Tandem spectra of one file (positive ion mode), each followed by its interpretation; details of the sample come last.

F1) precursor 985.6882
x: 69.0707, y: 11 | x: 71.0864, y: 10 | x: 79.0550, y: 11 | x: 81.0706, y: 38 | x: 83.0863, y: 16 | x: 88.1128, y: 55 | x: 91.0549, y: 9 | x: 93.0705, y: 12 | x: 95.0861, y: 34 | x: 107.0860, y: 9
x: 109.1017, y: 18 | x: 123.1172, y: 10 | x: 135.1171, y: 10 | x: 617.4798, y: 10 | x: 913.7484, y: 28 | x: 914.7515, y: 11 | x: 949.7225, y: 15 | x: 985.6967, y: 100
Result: Low-mass fragments fit 135.1171 C10H15+, 123.1172 C9H15+, 109.1017 C8H13+, 107.0860 C8H11+, 95.0861 C7H11+, 93.0705 C7H9+, 91.0549 C7H7+, 88.1128 C5H14N+, 83.0863 C6H11+, 81.0706 C6H9+, 79.0550 C6H7+, 71.0864 C5H11+, 69.0707 C5H9+. Possible markers: 91.0549 (benzyl or tropylium). Elutes at 15.3 min.

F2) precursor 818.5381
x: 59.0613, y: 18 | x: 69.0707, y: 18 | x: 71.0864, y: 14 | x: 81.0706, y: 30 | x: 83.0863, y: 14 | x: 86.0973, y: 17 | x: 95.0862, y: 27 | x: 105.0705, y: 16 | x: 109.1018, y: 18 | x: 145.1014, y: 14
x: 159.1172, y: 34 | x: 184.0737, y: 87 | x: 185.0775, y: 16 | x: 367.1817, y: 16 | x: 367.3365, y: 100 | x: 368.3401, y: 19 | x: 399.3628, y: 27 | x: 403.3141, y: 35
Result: Tentatively the lipid PC 38:8;O (C46H76NO9P, [M+H]+). This scan alone may not settle the call. Elutes at 15.3 min.
Annotated peaks: 69.0707 = C5H9+; 71.0864 = C5H11+; 81.0706 = C6H9+; 83.0863 = C6H11+; 86.0973 = C5H12N+; 95.0862 = C7H11+; 105.0705 = C8H9+; 109.1018 = C8H13+; 145.1014 = C11H13+; 159.1172 = C12H15+; 367.3365 = C27H43+; 399.3628 = C28H47O+

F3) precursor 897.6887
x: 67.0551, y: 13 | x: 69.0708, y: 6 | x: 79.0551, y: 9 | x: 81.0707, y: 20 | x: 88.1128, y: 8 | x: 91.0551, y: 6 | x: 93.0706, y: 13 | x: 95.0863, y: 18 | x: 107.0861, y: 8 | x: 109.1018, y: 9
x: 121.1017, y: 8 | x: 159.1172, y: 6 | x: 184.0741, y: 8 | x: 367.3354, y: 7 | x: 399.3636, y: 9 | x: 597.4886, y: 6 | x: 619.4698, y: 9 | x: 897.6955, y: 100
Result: Low-mass fragments fit 159.1172 C12H15+, 121.1017 C9H13+, 109.1018 C8H13+, 107.0861 C8H11+, 95.0863 C7H11+, 93.0706 C7H9+, 91.0551 C7H7+, 88.1128 C5H14N+, 81.0707 C6H9+, 79.0551 C6H7+, 69.0708 C5H9+, 67.0551 C5H7+. Possible markers: 91.0551 (benzyl or tropylium). Elutes at 15.3 min.

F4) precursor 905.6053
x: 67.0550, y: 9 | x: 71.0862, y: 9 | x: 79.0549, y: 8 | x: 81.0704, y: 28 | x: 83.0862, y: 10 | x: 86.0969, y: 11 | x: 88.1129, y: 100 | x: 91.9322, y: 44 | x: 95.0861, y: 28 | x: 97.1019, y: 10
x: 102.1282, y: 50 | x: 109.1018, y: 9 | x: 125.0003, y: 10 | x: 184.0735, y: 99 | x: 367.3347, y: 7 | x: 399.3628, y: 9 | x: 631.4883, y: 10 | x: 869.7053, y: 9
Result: Low-mass fragments fit 109.1018 C8H13+, 102.1282 C6H16N+, 97.1019 C7H13+, 95.0861 C7H11+, 88.1129 C5H14N+, 86.0969 C5H12N+, 83.0862 C6H11+, 81.0704 C6H9+, 79.0549 C6H7+, 71.0862 C5H11+, 67.0550 C5H7+. Elutes at 15.3 min.

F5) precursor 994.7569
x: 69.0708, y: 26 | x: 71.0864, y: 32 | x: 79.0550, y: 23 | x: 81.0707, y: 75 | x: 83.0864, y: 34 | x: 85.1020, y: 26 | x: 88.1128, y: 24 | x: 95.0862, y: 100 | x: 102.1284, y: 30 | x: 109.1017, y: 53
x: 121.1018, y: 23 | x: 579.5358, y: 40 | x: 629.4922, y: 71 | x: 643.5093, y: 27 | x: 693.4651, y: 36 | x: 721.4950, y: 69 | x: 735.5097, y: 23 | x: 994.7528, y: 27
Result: Low-mass fragments fit 121.1018 C9H13+, 109.1017 C8H13+, 102.1284 C6H16N+, 95.0862 C7H11+, 88.1128 C5H14N+, 85.1020 C6H13+, 83.0864 C6H11+, 81.0707 C6H9+, 79.0550 C6H7+, 71.0864 C5H11+, 69.0708 C5H9+. Elutes at 15.3 min.

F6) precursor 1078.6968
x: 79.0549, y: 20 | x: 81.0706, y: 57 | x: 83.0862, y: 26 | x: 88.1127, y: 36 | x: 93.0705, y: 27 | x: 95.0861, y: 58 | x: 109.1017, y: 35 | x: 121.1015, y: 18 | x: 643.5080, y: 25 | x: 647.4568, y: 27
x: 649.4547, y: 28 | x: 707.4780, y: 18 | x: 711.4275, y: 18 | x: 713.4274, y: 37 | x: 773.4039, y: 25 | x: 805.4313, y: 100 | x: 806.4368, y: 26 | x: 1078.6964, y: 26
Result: Low-mass fragments fit 121.1015 C9H13+, 109.1017 C8H13+, 95.0861 C7H11+, 93.0705 C7H9+, 88.1127 C5H14N+, 83.0862 C6H11+, 81.0706 C6H9+, 79.0549 C6H7+. Elutes at 15.3 min.

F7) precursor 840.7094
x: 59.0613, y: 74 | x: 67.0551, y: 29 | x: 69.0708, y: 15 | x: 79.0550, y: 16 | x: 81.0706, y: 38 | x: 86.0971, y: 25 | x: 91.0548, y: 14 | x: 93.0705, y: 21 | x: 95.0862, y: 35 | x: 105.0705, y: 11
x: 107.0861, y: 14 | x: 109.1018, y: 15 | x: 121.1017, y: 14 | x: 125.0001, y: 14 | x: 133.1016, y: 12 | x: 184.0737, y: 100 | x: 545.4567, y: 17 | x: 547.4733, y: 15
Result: Low-mass fragments fit 133.1016 C10H13+, 121.1017 C9H13+, 109.1018 C8H13+, 107.0861 C8H11+, 105.0705 C8H9+, 95.0862 C7H11+, 93.0705 C7H9+, 91.0548 C7H7+, 86.0971 C5H12N+, 81.0706 C6H9+, 79.0550 C6H7+, 69.0708 C5H9+, 67.0551 C5H7+, 59.0613 C2H7N2+. Elutes at 15.3 min.

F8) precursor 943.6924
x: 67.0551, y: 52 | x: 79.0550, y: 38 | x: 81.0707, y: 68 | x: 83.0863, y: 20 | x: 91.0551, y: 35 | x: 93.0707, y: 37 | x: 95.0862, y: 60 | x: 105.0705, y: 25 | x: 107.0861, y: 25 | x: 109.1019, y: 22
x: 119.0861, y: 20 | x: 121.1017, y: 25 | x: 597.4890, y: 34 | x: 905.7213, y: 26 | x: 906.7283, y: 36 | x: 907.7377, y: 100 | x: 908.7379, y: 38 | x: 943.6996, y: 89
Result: Low-mass fragments fit 121.1017 C9H13+, 119.0861 C9H11+, 109.1019 C8H13+, 107.0861 C8H11+, 105.0705 C8H9+, 95.0862 C7H11+, 93.0707 C7H9+, 91.0551 C7H7+, 83.0863 C6H11+, 81.0707 C6H9+, 79.0550 C6H7+, 67.0551 C5H7+. Possible markers: 91.0551 (benzyl or tropylium). Elutes at 15.3 min.

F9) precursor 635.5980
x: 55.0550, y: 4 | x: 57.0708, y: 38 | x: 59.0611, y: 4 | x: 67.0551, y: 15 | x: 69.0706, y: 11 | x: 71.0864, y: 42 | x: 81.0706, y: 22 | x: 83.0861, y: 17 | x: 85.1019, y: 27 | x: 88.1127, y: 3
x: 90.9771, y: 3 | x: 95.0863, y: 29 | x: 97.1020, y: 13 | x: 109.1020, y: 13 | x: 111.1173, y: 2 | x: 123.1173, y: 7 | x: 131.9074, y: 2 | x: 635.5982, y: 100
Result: Ion formula probably C41H79O4+. Elutes at 15.3 min.
Annotated peaks: 55.0550 = C4H7+; 57.0708 = C4H9+; 67.0551 = C5H7+; 69.0706 = C5H9+; 71.0864 = C5H11+; 81.0706 = C6H9+; 83.0861 = C6H11+; 85.1019 = C6H13+; 95.0863 = C7H11+; 97.1020 = C7H13+; 109.1020 = C8H13+; 111.1173 = C8H15+; 123.1173 = C9H15+; 635.5982 = C41H79O4+ precursor

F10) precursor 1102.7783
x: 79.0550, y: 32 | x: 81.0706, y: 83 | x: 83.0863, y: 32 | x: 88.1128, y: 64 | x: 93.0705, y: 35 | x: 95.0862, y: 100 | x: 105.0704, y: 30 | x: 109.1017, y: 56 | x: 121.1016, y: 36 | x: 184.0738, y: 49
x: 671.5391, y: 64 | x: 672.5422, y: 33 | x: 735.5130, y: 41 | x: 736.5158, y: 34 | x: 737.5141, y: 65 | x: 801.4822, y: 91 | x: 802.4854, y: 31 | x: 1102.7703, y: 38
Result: Low-mass fragments fit 121.1016 C9H13+, 109.1017 C8H13+, 105.0704 C8H9+, 95.0862 C7H11+, 93.0705 C7H9+, 88.1128 C5H14N+, 83.0863 C6H11+, 81.0706 C6H9+, 79.0550 C6H7+. Elutes at 15.3 min.

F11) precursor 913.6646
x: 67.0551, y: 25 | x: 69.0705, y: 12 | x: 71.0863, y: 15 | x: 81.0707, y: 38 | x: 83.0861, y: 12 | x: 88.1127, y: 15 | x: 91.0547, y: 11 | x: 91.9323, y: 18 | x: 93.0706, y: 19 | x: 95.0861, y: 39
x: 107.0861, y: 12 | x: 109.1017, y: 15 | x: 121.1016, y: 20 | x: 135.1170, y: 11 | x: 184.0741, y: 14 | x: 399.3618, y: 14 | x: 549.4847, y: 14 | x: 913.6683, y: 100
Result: Low-mass fragments fit 121.1016 C9H13+, 109.1017 C8H13+, 107.0861 C8H11+, 95.0861 C7H11+, 93.0706 C7H9+, 91.0547 C7H7+, 88.1127 C5H14N+, 83.0861 C6H11+, 81.0707 C6H9+, 71.0863 C5H11+, 69.0705 C5H9+, 67.0551 C5H7+. Possible markers: 91.0547 (benzyl or tropylium). Elutes at 15.3 min.

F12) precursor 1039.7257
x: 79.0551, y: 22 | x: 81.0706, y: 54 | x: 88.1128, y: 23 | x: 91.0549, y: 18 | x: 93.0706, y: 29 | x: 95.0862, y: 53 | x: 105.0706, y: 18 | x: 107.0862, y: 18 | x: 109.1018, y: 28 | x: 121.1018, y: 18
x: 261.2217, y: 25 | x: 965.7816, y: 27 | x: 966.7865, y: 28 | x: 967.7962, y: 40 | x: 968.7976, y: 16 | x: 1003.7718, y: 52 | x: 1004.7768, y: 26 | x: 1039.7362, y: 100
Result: Low-mass fragments fit 121.1018 C9H13+, 109.1018 C8H13+, 107.0862 C8H11+, 105.0706 C8H9+, 95.0862 C7H11+, 93.0706 C7H9+, 91.0549 C7H7+, 88.1128 C5H14N+, 81.0706 C6H9+, 79.0551 C6H7+. Possible markers: 91.0549 (benzyl or tropylium). Elutes at 15.3 min.

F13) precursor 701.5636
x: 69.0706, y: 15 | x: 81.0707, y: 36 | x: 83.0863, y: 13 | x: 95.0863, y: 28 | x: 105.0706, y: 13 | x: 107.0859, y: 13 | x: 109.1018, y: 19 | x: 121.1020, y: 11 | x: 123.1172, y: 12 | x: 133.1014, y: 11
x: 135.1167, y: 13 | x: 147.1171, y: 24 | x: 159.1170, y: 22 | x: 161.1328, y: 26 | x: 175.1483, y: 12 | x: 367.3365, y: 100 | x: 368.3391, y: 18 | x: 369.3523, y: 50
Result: Low-mass fragments fit 161.1328 C12H17+, 147.1171 C11H15+, 133.1014 C10H13+, 123.1172 C9H15+, 121.1020 C9H13+, 109.1018 C8H13+, 107.0859 C8H11+, 105.0706 C8H9+, 95.0863 C7H11+, 83.0863 C6H11+, 81.0707 C6H9+, 69.0706 C5H9+. Elutes at 15.3 min.

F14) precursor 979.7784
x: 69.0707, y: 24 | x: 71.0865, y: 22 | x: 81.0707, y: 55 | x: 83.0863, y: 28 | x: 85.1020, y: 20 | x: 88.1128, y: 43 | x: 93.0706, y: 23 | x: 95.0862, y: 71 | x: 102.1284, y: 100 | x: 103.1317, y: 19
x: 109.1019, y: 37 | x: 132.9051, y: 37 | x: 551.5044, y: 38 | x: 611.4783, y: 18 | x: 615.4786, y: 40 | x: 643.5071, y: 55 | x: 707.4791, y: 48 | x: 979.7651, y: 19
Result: Low-mass fragments fit 109.1019 C8H13+, 102.1284 C6H16N+, 95.0862 C7H11+, 93.0706 C7H9+, 88.1128 C5H14N+, 85.1020 C6H13+, 83.0863 C6H11+, 81.0707 C6H9+, 71.0865 C5H11+, 69.0707 C5H9+. Elutes at 15.4 min.

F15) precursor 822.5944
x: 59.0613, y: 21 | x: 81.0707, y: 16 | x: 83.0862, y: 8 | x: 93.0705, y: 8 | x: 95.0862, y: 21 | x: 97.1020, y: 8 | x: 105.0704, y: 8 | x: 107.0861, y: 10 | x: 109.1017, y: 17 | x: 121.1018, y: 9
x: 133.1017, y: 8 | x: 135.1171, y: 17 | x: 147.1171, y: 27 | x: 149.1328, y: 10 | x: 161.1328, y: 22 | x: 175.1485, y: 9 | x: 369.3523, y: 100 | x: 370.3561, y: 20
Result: Low-mass fragments fit 149.1328 C11H17+, 147.1171 C11H15+, 135.1171 C10H15+, 133.1017 C10H13+, 121.1018 C9H13+, 109.1017 C8H13+, 107.0861 C8H11+, 105.0704 C8H9+, 97.1020 C7H13+, 95.0862 C7H11+, 93.0705 C7H9+, 83.0862 C6H11+, 81.0707 C6H9+, 59.0613 C2H7N2+. Elutes at 15.4 min.

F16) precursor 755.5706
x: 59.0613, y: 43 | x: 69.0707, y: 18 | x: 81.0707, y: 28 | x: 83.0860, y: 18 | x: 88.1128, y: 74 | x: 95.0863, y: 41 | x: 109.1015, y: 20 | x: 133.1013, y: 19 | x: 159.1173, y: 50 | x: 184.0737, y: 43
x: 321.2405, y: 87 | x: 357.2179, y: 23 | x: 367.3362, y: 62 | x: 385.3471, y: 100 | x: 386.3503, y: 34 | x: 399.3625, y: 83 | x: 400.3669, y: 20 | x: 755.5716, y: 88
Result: Low-mass fragments fit 159.1173 C12H15+, 109.1015 C8H13+, 95.0863 C7H11+, 88.1128 C5H14N+, 83.0860 C6H11+, 81.0707 C6H9+, 69.0707 C5H9+, 59.0613 C2H7N2+. Ranked ion formulas (unconfirmed): C42H80N2O7P+, score 0.19. Elutes at 15.4 min.

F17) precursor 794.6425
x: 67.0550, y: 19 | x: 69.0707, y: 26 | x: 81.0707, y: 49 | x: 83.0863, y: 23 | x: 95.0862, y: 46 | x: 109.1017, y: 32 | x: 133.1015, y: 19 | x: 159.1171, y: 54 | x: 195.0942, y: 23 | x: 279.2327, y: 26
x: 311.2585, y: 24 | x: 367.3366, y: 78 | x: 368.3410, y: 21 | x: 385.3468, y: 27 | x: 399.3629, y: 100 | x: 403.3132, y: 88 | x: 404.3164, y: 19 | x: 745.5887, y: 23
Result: Low-mass fragments fit 133.1015 C10H13+, 109.1017 C8H13+, 95.0862 C7H11+, 83.0863 C6H11+, 81.0707 C6H9+, 69.0707 C5H9+, 67.0550 C5H7+. Elutes at 15.4 min.

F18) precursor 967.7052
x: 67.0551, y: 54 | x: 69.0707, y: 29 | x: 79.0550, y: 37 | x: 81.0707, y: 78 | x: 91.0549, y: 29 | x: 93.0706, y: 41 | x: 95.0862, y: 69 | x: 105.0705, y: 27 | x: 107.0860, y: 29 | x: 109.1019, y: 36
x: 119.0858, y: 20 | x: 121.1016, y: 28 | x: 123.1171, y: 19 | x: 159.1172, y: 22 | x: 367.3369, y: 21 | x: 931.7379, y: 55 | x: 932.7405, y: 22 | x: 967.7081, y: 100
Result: Neutral losses: HCl to 931.7379. Low-mass fragments fit 159.1172 C12H15+, 123.1171 C9H15+, 121.1016 C9H13+, 119.0858 C9H11+, 109.1019 C8H13+, 107.0860 C8H11+, 105.0705 C8H9+, 95.0862 C7H11+, 93.0706 C7H9+, 91.0549 C7H7+, 81.0707 C6H9+, 79.0550 C6H7+, 69.0707 C5H9+, 67.0551 C5H7+. Possible markers: 91.0549 (benzyl or tropylium). Elutes at 15.4 min.

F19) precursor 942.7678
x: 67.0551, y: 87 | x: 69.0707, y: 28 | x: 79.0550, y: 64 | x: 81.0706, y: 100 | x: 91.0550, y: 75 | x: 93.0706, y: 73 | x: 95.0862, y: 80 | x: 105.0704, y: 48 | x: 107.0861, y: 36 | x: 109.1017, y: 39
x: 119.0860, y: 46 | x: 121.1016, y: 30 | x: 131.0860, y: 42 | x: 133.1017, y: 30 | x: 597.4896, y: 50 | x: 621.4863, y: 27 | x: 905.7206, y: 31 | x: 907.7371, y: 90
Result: Ion formula probably C56H105NNaO8+. This ion alone may not settle the call. Elutes at 15.4 min.
Annotated peaks: 67.0551 = C5H7+; 69.0707 = C5H9+; 79.0550 = C6H7+; 81.0706 = C6H9+; 91.0550 = C7H7+; 93.0706 = C7H9+; 95.0862 = C7H11+; 105.0704 = C8H9+; 107.0861 = C8H11+; 109.1017 = C8H13+; 119.0860 = C9H11+; 121.1016 = C9H13+; 131.0860 = C10H11+; 133.1017 = C10H13+; 597.4896 = C37H66NaO4+

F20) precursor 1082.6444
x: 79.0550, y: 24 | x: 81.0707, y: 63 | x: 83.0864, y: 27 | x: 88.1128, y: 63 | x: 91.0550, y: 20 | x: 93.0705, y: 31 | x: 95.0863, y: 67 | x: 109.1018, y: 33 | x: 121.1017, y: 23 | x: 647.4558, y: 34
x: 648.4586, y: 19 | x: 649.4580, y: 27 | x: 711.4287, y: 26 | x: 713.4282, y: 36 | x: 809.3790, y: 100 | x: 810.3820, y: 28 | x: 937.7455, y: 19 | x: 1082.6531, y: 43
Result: Low-mass fragments fit 121.1017 C9H13+, 109.1018 C8H13+, 95.0863 C7H11+, 93.0705 C7H9+, 91.0550 C7H7+, 88.1128 C5H14N+, 83.0864 C6H11+, 81.0707 C6H9+, 79.0550 C6H7+. Possible markers: 91.0550 (benzyl or tropylium). Elutes at 15.4 min.

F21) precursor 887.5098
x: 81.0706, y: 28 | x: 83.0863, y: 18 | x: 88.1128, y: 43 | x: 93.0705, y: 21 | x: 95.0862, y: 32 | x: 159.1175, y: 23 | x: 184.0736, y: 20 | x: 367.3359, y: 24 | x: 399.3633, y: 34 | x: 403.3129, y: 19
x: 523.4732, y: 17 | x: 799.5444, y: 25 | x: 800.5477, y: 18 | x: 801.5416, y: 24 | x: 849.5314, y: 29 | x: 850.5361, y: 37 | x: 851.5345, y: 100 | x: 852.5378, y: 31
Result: Neutral losses: HCl to 851.5345. Low-mass fragments fit 159.1175 C12H15+, 95.0862 C7H11+, 93.0705 C7H9+, 88.1128 C5H14N+, 83.0863 C6H11+, 81.0706 C6H9+. Elutes at 15.4 min.

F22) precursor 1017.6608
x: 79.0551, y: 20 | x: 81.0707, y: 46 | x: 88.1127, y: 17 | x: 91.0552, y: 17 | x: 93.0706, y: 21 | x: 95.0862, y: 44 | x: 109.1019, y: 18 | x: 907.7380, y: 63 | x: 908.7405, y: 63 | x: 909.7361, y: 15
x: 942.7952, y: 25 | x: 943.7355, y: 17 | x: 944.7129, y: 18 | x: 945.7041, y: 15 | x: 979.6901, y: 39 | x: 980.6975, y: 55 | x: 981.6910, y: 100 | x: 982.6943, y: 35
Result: Neutral losses: HCl to 981.6910. Low-mass fragments fit 109.1019 C8H13+, 95.0862 C7H11+, 93.0706 C7H9+, 91.0552 C7H7+, 88.1127 C5H14N+, 81.0707 C6H9+, 79.0551 C6H7+. Possible markers: 91.0552 (benzyl or tropylium). Elutes at 15.4 min.

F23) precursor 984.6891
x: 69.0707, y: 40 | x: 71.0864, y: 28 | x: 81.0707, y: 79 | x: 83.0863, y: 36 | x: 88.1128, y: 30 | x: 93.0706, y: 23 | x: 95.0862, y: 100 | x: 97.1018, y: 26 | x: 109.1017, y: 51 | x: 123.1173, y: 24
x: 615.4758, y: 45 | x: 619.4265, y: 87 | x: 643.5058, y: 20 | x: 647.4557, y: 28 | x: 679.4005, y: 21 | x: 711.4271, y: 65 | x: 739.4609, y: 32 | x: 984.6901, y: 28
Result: Low-mass fragments fit 123.1173 C9H15+, 109.1017 C8H13+, 97.1018 C7H13+, 95.0862 C7H11+, 93.0706 C7H9+, 88.1128 C5H14N+, 83.0863 C6H11+, 81.0707 C6H9+, 71.0864 C5H11+, 69.0707 C5H9+. Elutes at 15.4 min.

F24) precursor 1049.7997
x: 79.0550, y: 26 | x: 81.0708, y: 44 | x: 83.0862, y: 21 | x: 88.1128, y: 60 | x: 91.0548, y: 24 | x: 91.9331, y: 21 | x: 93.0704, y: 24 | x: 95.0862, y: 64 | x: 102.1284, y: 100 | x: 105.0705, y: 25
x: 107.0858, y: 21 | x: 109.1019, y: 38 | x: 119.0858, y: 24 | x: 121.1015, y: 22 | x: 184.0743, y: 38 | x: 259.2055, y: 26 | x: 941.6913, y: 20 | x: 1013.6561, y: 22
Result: Low-mass fragments fit 121.1015 C9H13+, 119.0858 C9H11+, 109.1019 C8H13+, 107.0858 C8H11+, 105.0705 C8H9+, 102.1284 C6H16N+, 95.0862 C7H11+, 93.0704 C7H9+, 91.0548 C7H7+, 88.1128 C5H14N+, 83.0862 C6H11+, 81.0708 C6H9+, 79.0550 C6H7+. Possible markers: 91.0548 (benzyl or tropylium). Elutes at 15.4 min.

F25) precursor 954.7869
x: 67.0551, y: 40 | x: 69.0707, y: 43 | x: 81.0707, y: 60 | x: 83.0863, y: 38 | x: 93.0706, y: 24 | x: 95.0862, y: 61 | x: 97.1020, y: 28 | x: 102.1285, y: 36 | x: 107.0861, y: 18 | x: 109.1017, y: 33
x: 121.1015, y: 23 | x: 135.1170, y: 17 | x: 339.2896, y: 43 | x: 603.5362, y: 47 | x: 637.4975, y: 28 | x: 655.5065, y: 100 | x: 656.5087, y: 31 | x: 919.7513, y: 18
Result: Neutral losses: H2O + NH3 to 919.7513. Low-mass fragments fit 135.1170 C10H15+, 121.1015 C9H13+, 109.1017 C8H13+, 107.0861 C8H11+, 102.1285 C6H16N+, 97.1020 C7H13+, 95.0862 C7H11+, 93.0706 C7H9+, 83.0863 C6H11+, 81.0707 C6H9+, 69.0707 C5H9+, 67.0551 C5H7+. Elutes at 15.4 min.

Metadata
Organism or sample type: Homo sapiens
Mass spectrometer: Q-Exactive
Preparation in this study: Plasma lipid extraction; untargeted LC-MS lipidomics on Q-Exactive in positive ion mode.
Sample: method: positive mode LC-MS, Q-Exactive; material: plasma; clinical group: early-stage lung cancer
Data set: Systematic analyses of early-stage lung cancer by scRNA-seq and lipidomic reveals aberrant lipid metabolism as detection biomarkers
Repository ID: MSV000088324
